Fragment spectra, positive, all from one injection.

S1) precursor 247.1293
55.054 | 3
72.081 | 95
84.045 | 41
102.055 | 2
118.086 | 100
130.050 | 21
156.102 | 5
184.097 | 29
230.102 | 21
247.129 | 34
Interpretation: [M+H]+ of C10H18N2O5, probably gamma-glutamylvaline, CC(C)C(NC(=O)CCC(N)C(=O)O)C(=O)O. Class: Carboxylic acids and derivatives. Confidence 0.71. RT = 2.4 min.
Assigned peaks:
  72.081 C4H10N+ valine immonium
  84.045 C4H6NO+
  118.086 C5H12NO2+ (*NC(C(=O)O)C(C)C)
  130.050 C5H8NO3+ (*C(=O)CCC(N)C(=O)O)
  156.102 C8H14NO2+
  184.097 C9H14NO3+
  230.102 C10H16NO5+
  247.129 C10H19N2O5+ precursor
Ranked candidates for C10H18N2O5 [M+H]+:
  gamma-glutamylvaline, CC(C)C(NC(=O)CCC(N)C(=O)O)C(=O)O: 0.71
  2-amino-5-[[(1S)-1-carboxybutyl]amino]-5-oxopentanoic acid, CCCC(NC(=O)CCC(N)C(=O)O)C(=O)O: 0.04
  none of these: 0.25

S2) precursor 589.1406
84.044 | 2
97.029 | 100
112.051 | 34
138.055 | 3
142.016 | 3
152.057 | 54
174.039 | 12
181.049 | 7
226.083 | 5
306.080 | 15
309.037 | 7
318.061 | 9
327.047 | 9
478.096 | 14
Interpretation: Tentatively Nc1ccn(C2OC(COP(=O)(O)OC3C(CO)OC(n4cnc5c(=O)[nH]c(N)nc54)C3O)C(O)C2O)c(=O)n1 or a related isomer (C19H25N8O12P, [M+H]+). Class: Pyrimidine nucleotides. Confidence 0.52. RT = 2.2 min.
Assigned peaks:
  97.029 C5H5O2+
  112.051 C4H6N3O+
  152.057 C5H6N5O+
  174.039 C4H6N4O4+•
Ranked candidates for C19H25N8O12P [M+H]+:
  Nc1ccn(C2OC(COP(=O)(O)OC3C(CO)OC(n4cnc5c(=O)[nH]c(N)nc54)C3O)C(O)C2O)c(=O)n1: 0.16
  Nc1ccn(C2OC(CO)C(OP(=O)(O)OCC3OC(n4cnc5c(=O)[nH]c(N)nc54)C(O)C3O)C2O)c(=O)n1: 0.06
  N=c1ccn(C2OC(CO)C(O)C2OP(=O)(O)OCC2OC(n3cnc4c(O)nc(=N)[nH]c43)C(O)C2O)c(O)n1: 0.03
  none of these: 0.75

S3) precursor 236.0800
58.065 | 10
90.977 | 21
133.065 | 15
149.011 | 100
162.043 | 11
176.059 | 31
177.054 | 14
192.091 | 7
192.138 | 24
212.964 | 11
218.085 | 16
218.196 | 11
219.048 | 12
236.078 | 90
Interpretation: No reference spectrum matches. No confident formula. Losses from the precursor: C2H4O2 to 176.059. Small ions: 58.065 C3H8N+. RT = 0.8 min

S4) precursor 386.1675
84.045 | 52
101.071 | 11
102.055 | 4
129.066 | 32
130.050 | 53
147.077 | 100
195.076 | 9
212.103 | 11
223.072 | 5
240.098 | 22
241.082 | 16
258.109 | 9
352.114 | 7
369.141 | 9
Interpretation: Tentatively NC(=O)CCC(NC(=O)C(CCC(N)=O)NC(=O)C1CCC(=O)N1)C(=O)O or a related isomer (C15H23N5O7, [M+H]+). Confidence 0.51. RT = 1.9 min.
Assigned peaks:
  84.045 C4H6NO+
  101.071 C4H9N2O+
  129.066 C5H9N2O2+
  130.050 C5H8NO3+
  147.077 C5H11N2O3+
  195.076 C9H11N2O3+
  212.103 C9H14N3O3+
  223.072 C10H11N2O4+
  240.098 C10H14N3O4+
  241.082 C10H13N2O5+
  258.109 C10H16N3O5+
  369.141 C15H21N4O7+
Ranked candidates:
  NC(=O)CCC(NC(=O)C(CCC(N)=O)NC(=O)C1CCC(=O)N1)C(=O)O as [M+H]+: 0.24
  Glu-Gln-Gln, NC(=O)CCC(NC(=O)C(CCC(N)=O)NC(=O)C(N)CCC(=O)O)C(=O)O as [M+H-H2O]+: 0.03
  none of these: 0.73

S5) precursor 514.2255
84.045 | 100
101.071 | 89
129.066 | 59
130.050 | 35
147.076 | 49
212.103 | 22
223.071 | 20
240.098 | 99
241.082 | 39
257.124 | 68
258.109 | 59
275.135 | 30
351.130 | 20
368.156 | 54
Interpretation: Ion C20H32N7O9+, likely [M+H]+ of C20H31N7O9; structure open. Confidence 0.75. RT = 2.1 min.
Assigned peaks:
  84.045 C4H6NO+
  101.071 C4H9N2O+
  129.066 C5H9N2O2+
  130.050 C5H8NO3+
  147.076 C5H11N2O3+
  212.103 C9H14N3O3+
  223.071 C10H11N2O4+
  240.098 C10H14N3O4+
  241.082 C10H13N2O5+
  258.109 C10H16N3O5+
  275.135 C10H19N4O5+
  351.130 C15H19N4O6+
  368.156 C15H22N5O6+
Ranked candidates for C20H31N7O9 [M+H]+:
  NC(=O)CCC(NC(=O)C(CCC(N)=O)NC(=O)C(CCC(N)=O)NC(=O)C1CCC(=O)N1)C(=O)O (in silico): 0.13
  none of these: 0.87

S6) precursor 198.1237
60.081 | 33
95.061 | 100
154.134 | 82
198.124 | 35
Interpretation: [M+H]+ of C9H15N3O2, probably Hercynine, C[N+](C)(C)C(Cc1cnc[nH]1)C(=O)[O-]. Class: Carboxylic acids and derivatives. Confidence 0.71. RT = 0.8 min.
Assigned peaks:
  60.081 C3H10N+ protonated trimethylamine
  95.061 C5H7N2+
  154.134 C8H16N3+
  198.124 C9H16N3O2+ precursor
Ranked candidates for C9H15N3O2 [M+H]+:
  Hercynine, C[N+](C)(C)C(Cc1cnc[nH]1)C(=O)[O-]: 0.71
  none of these: 0.29

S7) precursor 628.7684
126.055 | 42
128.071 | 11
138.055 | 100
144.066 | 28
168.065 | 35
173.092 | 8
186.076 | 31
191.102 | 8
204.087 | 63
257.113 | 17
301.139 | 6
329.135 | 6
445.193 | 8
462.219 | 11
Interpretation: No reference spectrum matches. No confident formula. Small ions: 173.092 C7H13N2O3+, 144.066 C6H10NO3+, 128.071 C6H10NO2+, 126.055 C6H8NO2+. RT = 2.2 min

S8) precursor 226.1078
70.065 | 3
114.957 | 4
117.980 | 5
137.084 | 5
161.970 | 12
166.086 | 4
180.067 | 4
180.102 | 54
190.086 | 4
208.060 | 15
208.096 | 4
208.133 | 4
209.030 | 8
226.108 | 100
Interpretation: Ion C11H16NO4+, likely [M+H]+ of C11H15NO4; structure open. Confidence 0.81. RT = 2.4 min.
Assigned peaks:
  70.065 C4H8N+
  166.086 C9H12NO2+
  180.102 C10H14NO2+
  190.086 C11H12NO2+
  226.108 C11H16NO4+ precursor

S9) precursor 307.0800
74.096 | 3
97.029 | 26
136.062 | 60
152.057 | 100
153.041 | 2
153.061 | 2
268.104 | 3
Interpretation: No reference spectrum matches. Ranked ion formulas (unconfirmed): C12H15N6S2+ (68% of fragment height). Small ions: 136.062 C5H6N5+, 97.029 C5H5O2+. RT = 2.2 min

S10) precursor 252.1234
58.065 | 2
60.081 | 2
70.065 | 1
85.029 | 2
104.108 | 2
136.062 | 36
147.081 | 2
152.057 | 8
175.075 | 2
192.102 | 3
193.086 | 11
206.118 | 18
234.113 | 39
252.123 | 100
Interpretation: Ion C13H18NO4+, likely [M+H]+ of C13H17NO4; structure open. Confidence 0.84. RT = 2.4 min.
Assigned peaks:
  58.065 C3H8N+
  60.081 C3H10N+
  85.029 C4H5O2+
  104.108 C5H14NO+
  147.081 C10H11O+
  175.075 C11H11O2+
  192.102 C11H14NO2+
  193.086 C11H13O3+
  206.118 C12H16NO2+
  234.113 C13H16NO3+
  252.123 C13H18NO4+ precursor

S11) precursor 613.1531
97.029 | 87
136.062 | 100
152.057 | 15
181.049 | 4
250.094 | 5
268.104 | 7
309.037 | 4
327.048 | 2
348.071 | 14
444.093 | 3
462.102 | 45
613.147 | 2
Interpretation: Ion C20H26N10O11P+, likely [M+H]+ of C20H25N10O11P; structure open. Class: Purine nucleotides. Confidence 0.97. RT = 2.2 min.
Assigned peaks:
  97.029 C5H5O2+
  136.062 C5H6N5+
  152.057 C5H6N5O+
  613.147 C20H26N10O11P+ precursor
Ranked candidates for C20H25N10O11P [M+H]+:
  Nc1nc2c(ncn2C2OC(CO)C(OP(=O)(O)OCC3OC(n4cnc5c(N)ncnc54)C(O)C3O)C2O)c(=O)[nH]1: 0.14
  Nc1nc2c(ncn2C2OC(CO)C(O)C2OP(=O)(O)OCC2OC(n3cnc4c(N)ncnc43)C(O)C2O)c(=O)[nH]1: 0.10
  Nc1nc2c(ncn2C2OC(COP(=O)(O)OC3C(CO)OC(n4cnc5c(N)ncnc54)C3O)C(O)C2O)c(=O)[nH]1: 0.08
  none of these: 0.68

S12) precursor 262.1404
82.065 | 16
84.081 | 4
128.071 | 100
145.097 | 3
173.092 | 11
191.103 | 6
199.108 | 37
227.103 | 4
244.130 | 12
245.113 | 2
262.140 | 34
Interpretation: Tentatively CC(NC(=O)C(N)CCCC(N)C(=O)O)C(=O)O or a related isomer (C10H19N3O5, [M+H]+). Class: Carboxylic acids and derivatives. Confidence 0.54. RT = 0.8 min.
Assigned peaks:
  82.065 C5H8N+
  128.071 C6H10NO2+
  173.092 C7H13N2O3+
  191.103 C7H15N2O4+
  199.108 C9H15N2O3+
  244.130 C10H18N3O4+
  262.140 C10H20N3O5+ precursor
Ranked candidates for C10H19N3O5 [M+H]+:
  CC(NC(=O)C(N)CCCC(N)C(=O)O)C(=O)O: 0.54
  none of these: 0.46

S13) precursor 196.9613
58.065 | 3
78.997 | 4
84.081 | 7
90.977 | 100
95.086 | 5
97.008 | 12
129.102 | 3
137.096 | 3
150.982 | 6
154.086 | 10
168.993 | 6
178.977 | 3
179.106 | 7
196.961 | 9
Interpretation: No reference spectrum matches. No confident formula. RT = 0.8 min

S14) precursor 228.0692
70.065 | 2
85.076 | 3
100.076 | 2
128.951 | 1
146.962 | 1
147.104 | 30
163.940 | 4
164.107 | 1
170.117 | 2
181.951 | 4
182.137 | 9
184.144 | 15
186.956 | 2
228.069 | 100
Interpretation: Tentative composition C10H14NO3S+. RT = 1.7 min

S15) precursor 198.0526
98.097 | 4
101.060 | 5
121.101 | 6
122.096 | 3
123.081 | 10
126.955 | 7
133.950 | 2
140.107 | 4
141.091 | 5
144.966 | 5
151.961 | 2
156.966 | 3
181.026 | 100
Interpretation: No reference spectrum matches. Ranked ion formulas (unconfirmed): C5H13NO5P+ (32% of fragment height); C6H13ClNO4+ (40% of fragment height). Losses from the precursor: NH3 to 181.026. RT = 2.0 min

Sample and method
Study organism: Cyanobacteria
Mass spectrometer: Q Exactive
Study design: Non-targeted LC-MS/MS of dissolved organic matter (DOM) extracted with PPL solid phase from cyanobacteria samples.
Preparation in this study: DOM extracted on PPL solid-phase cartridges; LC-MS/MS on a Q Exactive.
Material: dissolved organic matter PPL extract
Extract: PPL solid phase extraction
Project: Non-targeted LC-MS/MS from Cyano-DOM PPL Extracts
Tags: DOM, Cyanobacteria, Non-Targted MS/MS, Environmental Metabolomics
